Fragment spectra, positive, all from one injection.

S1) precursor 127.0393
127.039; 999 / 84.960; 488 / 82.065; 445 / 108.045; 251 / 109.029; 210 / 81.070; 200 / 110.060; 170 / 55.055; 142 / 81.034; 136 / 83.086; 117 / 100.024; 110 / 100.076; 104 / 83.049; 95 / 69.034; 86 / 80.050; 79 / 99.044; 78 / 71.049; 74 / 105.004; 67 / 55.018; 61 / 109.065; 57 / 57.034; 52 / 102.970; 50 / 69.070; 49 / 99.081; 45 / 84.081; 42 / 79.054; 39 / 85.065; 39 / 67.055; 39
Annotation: Composition C6H7O3+; not identified further. A better scan would help confirm this. Much of the strong signal is not assigned to this ion. RT 2.1 min.

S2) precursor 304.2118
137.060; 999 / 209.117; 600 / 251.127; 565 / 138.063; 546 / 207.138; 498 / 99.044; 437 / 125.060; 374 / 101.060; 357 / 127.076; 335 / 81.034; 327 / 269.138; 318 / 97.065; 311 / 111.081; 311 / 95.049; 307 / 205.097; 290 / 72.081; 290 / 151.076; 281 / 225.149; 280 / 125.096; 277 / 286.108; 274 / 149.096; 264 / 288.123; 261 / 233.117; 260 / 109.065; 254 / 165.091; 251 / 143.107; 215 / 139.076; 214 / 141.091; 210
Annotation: Tentatively the lipid CAR 8:0;O (C15H29NO5, [M+H]+). A better scan would help confirm this. RT 2.1 min.
Fragment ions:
m/z 72.081 C4H10N+
m/z 81.034 C5H5O+
m/z 95.049 C6H7O+
m/z 97.065 C6H9O+
m/z 99.044 C5H7O2+
m/z 101.060 C5H9O2+
m/z 109.065 C7H9O+
m/z 111.081 C7H11O+
m/z 125.060 C7H9O2+
m/z 125.096 C8H13O+
m/z 127.076 C7H11O2+
m/z 137.060 C8H9O2+
m/z 139.076 C8H11O2+
m/z 141.091 C8H13O2+
m/z 143.107 C8H15O2+
m/z 149.096 C10H13O+
m/z 151.076 C9H11O2+
m/z 165.091 C10H13O2+
m/z 207.138 C13H19O2+ (C2H11NO3 lost)
m/z 209.117 C12H17O3+ (C3H13NO2 lost)
m/z 225.149 C13H21O3+ (C2H9NO2 lost)

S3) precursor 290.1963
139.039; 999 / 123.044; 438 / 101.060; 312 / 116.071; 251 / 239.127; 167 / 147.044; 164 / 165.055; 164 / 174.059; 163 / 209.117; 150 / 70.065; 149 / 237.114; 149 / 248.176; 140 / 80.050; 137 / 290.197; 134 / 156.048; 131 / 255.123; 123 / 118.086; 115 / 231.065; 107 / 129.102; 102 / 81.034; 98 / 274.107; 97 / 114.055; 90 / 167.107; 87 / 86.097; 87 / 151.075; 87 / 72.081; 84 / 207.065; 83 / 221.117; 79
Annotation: Tentative composition C14H28NO5+. A better scan would help confirm this. RT 2.2 min.
Fragment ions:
m/z 70.065 C4H8N+
m/z 72.081 C4H10N+
m/z 80.050 C5H6N+
m/z 81.034 C5H5O+
m/z 86.097 C5H12N+
m/z 101.060 C5H9O2+
m/z 114.055 C5H8NO2+
m/z 116.071 C5H10NO2+
m/z 118.086 C5H12NO2+
m/z 123.044 C7H7O2+
m/z 139.039 C7H7O3+
m/z 147.044 C9H7O2+
m/z 151.075 C9H11O2+
m/z 209.117 C12H17O3+ (C2H11NO2 lost)
m/z 290.197 C14H28NO5+ (precursor)

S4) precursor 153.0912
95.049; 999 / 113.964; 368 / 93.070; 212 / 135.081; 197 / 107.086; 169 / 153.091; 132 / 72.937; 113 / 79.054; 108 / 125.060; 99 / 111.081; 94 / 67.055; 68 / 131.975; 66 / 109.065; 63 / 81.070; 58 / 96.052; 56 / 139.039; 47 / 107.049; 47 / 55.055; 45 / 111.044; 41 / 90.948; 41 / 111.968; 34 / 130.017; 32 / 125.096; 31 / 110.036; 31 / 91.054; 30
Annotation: Likely formula C9H12O2 ([M+H]+, ion C9H13O2+). RT 2.2 min.
Fragment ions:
m/z 55.055 C4H7+ (C5H6O2 lost)
m/z 67.055 C5H7+ (C4H6O2 lost)
m/z 79.054 C6H7+ (C3H6O2 lost)
m/z 81.070 C6H9+ (C3H4O2 lost)
m/z 93.070 C7H9+ (C2H4O2 lost)
m/z 95.049 C6H7O+ (C3H6O lost)
m/z 107.049 C7H7O+ (C2H6O lost)
m/z 107.086 C8H11+ (CH2O2 lost)
m/z 109.065 C7H9O+ (C2H4O lost)
m/z 111.044 C6H7O2+ (C3H6 lost)
m/z 111.081 C7H11O+ (C2H2O lost)
m/z 125.060 C7H9O2+ (C2H4 lost)
m/z 135.081 C9H11O+ (H2O lost)
m/z 153.091 C9H13O2+ (precursor)

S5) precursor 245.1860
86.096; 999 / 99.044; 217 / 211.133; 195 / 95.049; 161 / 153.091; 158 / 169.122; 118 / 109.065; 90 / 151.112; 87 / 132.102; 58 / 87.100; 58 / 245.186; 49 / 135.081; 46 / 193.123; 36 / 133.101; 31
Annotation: [M+H]+ of C12H24N2O3; a weak lead is Leucylleucine, CC(C)CC(N)C(=O)NC(CC(C)C)C(=O)O or something close to it. Likely class: Carboxylic acids and derivatives. RT 2.3 min.
Fragment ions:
m/z 86.096 C5H12N+
m/z 95.049 C6H7O+
m/z 99.044 C5H7O2+
m/z 109.065 C7H9O+
m/z 132.102 C6H14NO2+
m/z 135.081 C9H11O+
m/z 151.112 C10H15O+ (C2H10N2O2 lost)
m/z 153.091 C9H13O2+ (C3H12N2O lost)
m/z 169.122 C10H17O2+ (C2H8N2O lost)
m/z 245.186 C12H25N2O3+ (precursor)
Ranked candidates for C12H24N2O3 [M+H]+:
H-Leu-Ile-OH, CCC(C)C(NC(=O)C(N)CC(C)C)C(=O)O, p=6%
Leucylleucine, CC(C)CC(N)C(=O)NC(CC(C)C)C(=O)O, p=5%
not listed, p=89%

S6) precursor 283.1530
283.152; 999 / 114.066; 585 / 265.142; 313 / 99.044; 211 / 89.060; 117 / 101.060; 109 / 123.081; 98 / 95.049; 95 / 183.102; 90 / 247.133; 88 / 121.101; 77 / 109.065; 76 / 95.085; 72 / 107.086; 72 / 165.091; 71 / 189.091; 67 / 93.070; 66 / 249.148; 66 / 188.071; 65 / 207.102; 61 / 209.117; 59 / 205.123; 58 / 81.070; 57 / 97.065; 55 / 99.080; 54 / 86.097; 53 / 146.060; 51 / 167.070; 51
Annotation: Precursor loses H2O to 265.142, 2 H2O to 247.133, C6H10O5 to 121.101. Low-mass fragments fit 165.091 C10H13O2+, 123.081 C8H11O+, 121.101 C9H13+, 114.066 C4H8N3O+, 109.065 C7H9O+, 107.086 C8H11+, 101.060 C5H9O2+, 99.080 C6H11O+, 99.044 C5H7O2+, 97.065 C6H9O+, 95.085 C7H11+, 95.049 C6H7O+, 93.070 C7H9+, 89.060 C4H9O2+, 86.097 C5H12N+, 81.070 C6H9+. Often a marker: 89.060 (polyethylene glycol unit); isomers are possible. No formula scored well. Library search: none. RT 2.3 min.

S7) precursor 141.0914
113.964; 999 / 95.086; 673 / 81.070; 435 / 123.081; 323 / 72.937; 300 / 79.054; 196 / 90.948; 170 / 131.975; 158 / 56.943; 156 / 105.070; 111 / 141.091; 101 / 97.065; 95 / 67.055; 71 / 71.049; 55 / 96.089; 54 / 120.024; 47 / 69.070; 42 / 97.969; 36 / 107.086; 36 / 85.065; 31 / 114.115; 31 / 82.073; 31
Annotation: Composition C8H13O2+; not identified further. RT 2.4 min.

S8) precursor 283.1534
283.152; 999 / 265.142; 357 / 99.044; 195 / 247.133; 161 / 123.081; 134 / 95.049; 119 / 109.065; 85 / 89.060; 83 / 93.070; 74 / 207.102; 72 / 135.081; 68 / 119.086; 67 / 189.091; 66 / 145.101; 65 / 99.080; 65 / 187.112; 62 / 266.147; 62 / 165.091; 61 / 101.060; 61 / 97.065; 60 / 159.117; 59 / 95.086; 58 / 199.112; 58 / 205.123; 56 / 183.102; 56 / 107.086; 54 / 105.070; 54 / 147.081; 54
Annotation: Precursor loses H2O to 265.142, 2 H2O to 247.133. Low-mass fragments fit 165.091 C10H13O2+, 159.117 C12H15+, 145.101 C11H13+, 135.081 C9H11O+, 123.081 C8H11O+, 119.086 C9H11+, 109.065 C7H9O+, 107.086 C8H11+, 105.070 C8H9+, 101.060 C5H9O2+, 99.080 C6H11O+, 99.044 C5H7O2+, 97.065 C6H9O+, 95.086 C7H11+, 95.049 C6H7O+, 93.070 C7H9+, 89.060 C4H9O2+. Often a marker: 89.060 (polyethylene glycol unit); isomers are possible. No formula scored well. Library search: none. RT 2.5 min.

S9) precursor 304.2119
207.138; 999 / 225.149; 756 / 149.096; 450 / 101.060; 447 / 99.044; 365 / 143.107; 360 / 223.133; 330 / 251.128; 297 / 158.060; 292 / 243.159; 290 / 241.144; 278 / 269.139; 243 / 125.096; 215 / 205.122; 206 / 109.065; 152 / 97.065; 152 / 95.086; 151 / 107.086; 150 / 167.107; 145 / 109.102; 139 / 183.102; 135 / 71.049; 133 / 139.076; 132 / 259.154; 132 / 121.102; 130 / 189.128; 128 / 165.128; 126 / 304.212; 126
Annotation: Likely formula C15H26O5 ([M+NH4]+, ion C15H30NO5+). RT 2.5 min.
Fragment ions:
m/z 71.049 C4H7O+
m/z 95.086 C7H11+
m/z 97.065 C6H9O+
m/z 99.044 C5H7O2+
m/z 101.060 C5H9O2+
m/z 107.086 C8H11+
m/z 109.065 C7H9O+
m/z 109.102 C8H13+
m/z 121.102 C9H13+
m/z 125.096 C8H13O+
m/z 139.076 C8H11O2+
m/z 143.107 C8H15O2+
m/z 149.096 C10H13O+
m/z 165.128 C11H17O+
m/z 167.107 C10H15O2+
m/z 189.128 C13H17O+
m/z 205.122 C13H17O2+ (C2H13NO3 lost)
m/z 207.138 C13H19O2+ (C2H11NO3 lost)
m/z 223.133 C13H19O3+ (C2H11NO2 lost)
m/z 225.149 C13H21O3+ (C2H9NO2 lost)
m/z 241.144 C13H21O4+ (C2H9NO lost)
m/z 243.159 C13H23O4+ (C2H7NO lost)
m/z 259.154 C13H23O5+ (C2H7N lost)
m/z 304.212 C15H30NO5+ (precursor)

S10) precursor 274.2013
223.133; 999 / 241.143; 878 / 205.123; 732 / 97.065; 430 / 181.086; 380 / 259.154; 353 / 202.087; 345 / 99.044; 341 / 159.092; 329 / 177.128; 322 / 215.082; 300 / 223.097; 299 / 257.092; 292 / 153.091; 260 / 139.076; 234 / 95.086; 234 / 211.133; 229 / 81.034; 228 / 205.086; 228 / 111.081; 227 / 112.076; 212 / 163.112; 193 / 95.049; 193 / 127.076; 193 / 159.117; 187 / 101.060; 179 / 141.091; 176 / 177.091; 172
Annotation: Tentative composition C14H28NO4+. A better scan would help confirm this. Much of the strong signal is not assigned to this ion. RT 2.5 min.

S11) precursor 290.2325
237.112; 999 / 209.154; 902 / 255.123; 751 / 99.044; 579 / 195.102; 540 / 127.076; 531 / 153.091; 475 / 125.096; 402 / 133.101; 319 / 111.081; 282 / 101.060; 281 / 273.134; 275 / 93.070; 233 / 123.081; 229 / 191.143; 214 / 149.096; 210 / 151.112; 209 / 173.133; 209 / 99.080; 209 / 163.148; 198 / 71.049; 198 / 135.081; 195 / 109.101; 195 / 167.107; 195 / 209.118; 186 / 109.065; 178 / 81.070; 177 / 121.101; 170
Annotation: Tentative composition C15H32NO4+. RT 2.6 min.
Fragment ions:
m/z 71.049 C4H7O+
m/z 81.070 C6H9+
m/z 93.070 C7H9+
m/z 99.044 C5H7O2+
m/z 99.080 C6H11O+
m/z 101.060 C5H9O2+
m/z 109.065 C7H9O+
m/z 109.101 C8H13+
m/z 111.081 C7H11O+
m/z 121.101 C9H13+
m/z 123.081 C8H11O+
m/z 125.096 C8H13O+
m/z 127.076 C7H11O2+
m/z 133.101 C10H13+
m/z 135.081 C9H11O+
m/z 149.096 C10H13O+
m/z 151.112 C10H15O+
m/z 153.091 C9H13O2+
m/z 163.148 C12H19+
m/z 173.133 C13H17+
m/z 191.143 C13H19O+ (C2H13NO3 lost)
m/z 209.154 C13H21O2+ (C2H11NO2 lost)

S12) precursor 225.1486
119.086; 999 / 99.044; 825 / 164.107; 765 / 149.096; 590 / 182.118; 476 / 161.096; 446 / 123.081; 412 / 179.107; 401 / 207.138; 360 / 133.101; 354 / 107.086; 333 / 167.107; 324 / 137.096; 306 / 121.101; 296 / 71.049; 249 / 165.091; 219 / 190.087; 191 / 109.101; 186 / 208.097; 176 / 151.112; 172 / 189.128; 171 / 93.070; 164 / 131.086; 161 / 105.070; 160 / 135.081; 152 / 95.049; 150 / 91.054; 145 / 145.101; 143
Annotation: Likely formula C13H20O3 ([M+H]+, ion C13H21O3+). RT 2.6 min.
Fragment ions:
m/z 71.049 C4H7O+
m/z 91.054 C7H7+
m/z 93.070 C7H9+
m/z 95.049 C6H7O+
m/z 99.044 C5H7O2+
m/z 105.070 C8H9+
m/z 107.086 C8H11+
m/z 109.101 C8H13+
m/z 119.086 C9H11+
m/z 121.101 C9H13+
m/z 123.081 C8H11O+
m/z 131.086 C10H11+ (C3H10O3 lost)
m/z 133.101 C10H13+ (C3H8O3 lost)
m/z 135.081 C9H11O+ (C4H10O2 lost)
m/z 137.096 C9H13O+ (C4H8O2 lost)
m/z 145.101 C11H13+ (C2H8O3 lost)
m/z 149.096 C10H13O+ (C3H8O2 lost)
m/z 151.112 C10H15O+ (C3H6O2 lost)
m/z 161.096 C11H13O+ (C2H8O2 lost)
m/z 165.091 C10H13O2+ (C3H8O lost)
m/z 167.107 C10H15O2+ (C3H6O lost)
m/z 179.107 C11H15O2+ (C2H6O lost)
m/z 189.128 C13H17O+ (2 H2O lost)
m/z 207.138 C13H19O2+ (H2O lost)

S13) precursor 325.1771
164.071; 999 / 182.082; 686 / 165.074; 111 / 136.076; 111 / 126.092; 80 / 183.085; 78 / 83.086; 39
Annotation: Tentative composition C16H25N2O5+. The call may need more than this one scan. RT 2.7 min.
Fragment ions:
m/z 126.092 C7H12NO+
m/z 136.076 C8H10NO+
m/z 164.071 C9H10NO2+
m/z 182.082 C9H12NO3+

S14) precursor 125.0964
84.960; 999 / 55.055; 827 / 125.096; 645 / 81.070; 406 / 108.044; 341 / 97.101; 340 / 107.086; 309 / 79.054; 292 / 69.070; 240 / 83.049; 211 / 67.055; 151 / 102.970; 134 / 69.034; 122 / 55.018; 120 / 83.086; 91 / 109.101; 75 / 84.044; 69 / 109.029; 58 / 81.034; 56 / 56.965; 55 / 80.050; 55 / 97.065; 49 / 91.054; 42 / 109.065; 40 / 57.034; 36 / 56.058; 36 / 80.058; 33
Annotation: Tentative composition C8H13O+. Possibly formed in the source. RT 2.7 min.
Fragment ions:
m/z 55.018 C3H3O+ (C5H10 lost)
m/z 55.055 C4H7+ (C4H6O lost)
m/z 67.055 C5H7+ (C3H6O lost)
m/z 69.034 C4H5O+ (C4H8 lost)
m/z 69.070 C5H9+ (C3H4O lost)
m/z 79.054 C6H7+ (C2H6O lost)
m/z 81.034 C5H5O+ (C3H8 lost)
m/z 81.070 C6H9+ (C2H4O lost)
m/z 83.049 C5H7O+ (C3H6 lost)
m/z 83.086 C6H11+ (C2H2O lost)
m/z 91.054 C7H7+ (CH6O lost)
m/z 97.065 C6H9O+ (C2H4 lost)
m/z 97.101 C7H13+ (CO lost)
m/z 107.086 C8H11+ (H2O lost)
m/z 109.065 C7H9O+ (CH4 lost)
m/z 125.096 C8H13O+ (precursor)

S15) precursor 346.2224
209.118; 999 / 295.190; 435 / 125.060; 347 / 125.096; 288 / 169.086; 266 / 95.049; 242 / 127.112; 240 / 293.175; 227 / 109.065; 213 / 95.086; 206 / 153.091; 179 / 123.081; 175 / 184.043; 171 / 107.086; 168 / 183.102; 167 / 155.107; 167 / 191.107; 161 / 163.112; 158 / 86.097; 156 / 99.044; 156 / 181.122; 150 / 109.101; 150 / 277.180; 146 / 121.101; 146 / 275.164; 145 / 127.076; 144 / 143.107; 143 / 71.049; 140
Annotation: Likely formula C17H28O6 ([M+NH4]+, ion C17H32NO6+). A better scan would help confirm this. RT 2.7 min.
Fragment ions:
m/z 71.049 C4H7O+
m/z 95.049 C6H7O+
m/z 95.086 C7H11+
m/z 99.044 C5H7O2+
m/z 107.086 C8H11+
m/z 109.065 C7H9O+
m/z 109.101 C8H13+
m/z 121.101 C9H13+
m/z 123.081 C8H11O+
m/z 125.060 C7H9O2+
m/z 125.096 C8H13O+
m/z 127.076 C7H11O2+
m/z 127.112 C8H15O+
m/z 143.107 C8H15O2+
m/z 153.091 C9H13O2+
m/z 155.107 C9H15O2+
m/z 163.112 C11H15O+
m/z 169.086 C9H13O3+
m/z 181.122 C11H17O2+
m/z 183.102 C10H15O3+
m/z 275.164 C17H23O3+ (H9NO3 lost)
m/z 293.175 C17H25O4+ (2 H2O + NH3 lost)

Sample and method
Species: Homo sapiens
MS platform: Q Exactive
Study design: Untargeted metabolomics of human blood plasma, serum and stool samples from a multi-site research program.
Project: U19 BEAM-Wake Forest Metabolomic Samples
